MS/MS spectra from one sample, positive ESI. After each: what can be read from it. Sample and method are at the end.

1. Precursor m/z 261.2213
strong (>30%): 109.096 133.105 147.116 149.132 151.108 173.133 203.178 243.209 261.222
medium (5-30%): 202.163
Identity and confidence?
Composition C18H29O+; not identified further. RT 5.5 min.

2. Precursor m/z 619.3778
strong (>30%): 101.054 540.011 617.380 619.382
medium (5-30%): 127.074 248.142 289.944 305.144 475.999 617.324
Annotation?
Not annotated. RT 4.9 min.

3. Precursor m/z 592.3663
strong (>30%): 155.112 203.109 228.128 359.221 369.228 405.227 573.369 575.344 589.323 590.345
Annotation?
Composition C29H54NO11+; not identified further. This scan alone may not settle the call. RT 5.2 min.

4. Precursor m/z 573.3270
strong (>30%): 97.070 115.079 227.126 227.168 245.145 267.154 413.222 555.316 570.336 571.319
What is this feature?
Mass differences fit H2O to 555.316. RT 5.0 min.

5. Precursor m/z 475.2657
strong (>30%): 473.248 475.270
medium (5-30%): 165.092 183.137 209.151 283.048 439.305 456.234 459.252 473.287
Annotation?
Unknown. RT 4.5 min.

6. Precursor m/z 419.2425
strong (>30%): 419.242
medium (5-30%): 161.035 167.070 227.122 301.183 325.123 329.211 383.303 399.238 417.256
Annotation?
Mass differences fit HF to 399.238. RT 4.7 min.

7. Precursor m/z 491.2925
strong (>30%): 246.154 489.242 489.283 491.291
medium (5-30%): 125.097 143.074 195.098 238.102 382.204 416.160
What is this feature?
By mass alone: 125.097 C8H13O+. RT 4.8 min.

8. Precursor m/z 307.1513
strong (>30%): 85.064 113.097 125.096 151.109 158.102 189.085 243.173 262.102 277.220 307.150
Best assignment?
Tentative composition C15H24NaO5+. RT 5.1 min.

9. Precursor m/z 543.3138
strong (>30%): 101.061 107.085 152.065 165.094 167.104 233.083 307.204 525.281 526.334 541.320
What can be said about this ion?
No annotation. RT 4.9 min.

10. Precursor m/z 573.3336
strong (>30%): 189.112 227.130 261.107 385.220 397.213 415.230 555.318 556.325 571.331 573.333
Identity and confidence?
Unknown. RT 5.4 min.

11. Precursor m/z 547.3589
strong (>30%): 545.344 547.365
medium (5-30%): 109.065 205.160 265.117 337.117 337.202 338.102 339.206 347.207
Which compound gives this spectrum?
No confident match or formula. RT 5.5 min.

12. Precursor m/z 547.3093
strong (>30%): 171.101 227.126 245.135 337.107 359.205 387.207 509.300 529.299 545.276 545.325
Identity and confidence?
Mass differences fit H2O to 529.299. RT 4.8 min.

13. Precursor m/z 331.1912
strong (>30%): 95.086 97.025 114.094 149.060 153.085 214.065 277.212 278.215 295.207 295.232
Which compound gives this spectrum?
Tentative composition C20H27O4+. Another ion of the same compound would help confirm this. Some main peaks are unassigned, so the spectrum may be mixed. RT 4.7 min.

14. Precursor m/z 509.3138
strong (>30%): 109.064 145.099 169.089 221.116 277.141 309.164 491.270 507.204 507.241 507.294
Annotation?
No confident match or formula. RT 4.5 min.

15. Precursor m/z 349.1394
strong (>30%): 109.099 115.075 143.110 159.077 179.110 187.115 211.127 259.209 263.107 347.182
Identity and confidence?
Unknown. RT 4.8 min.

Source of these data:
MS platform: maXis
Run type: blank
Data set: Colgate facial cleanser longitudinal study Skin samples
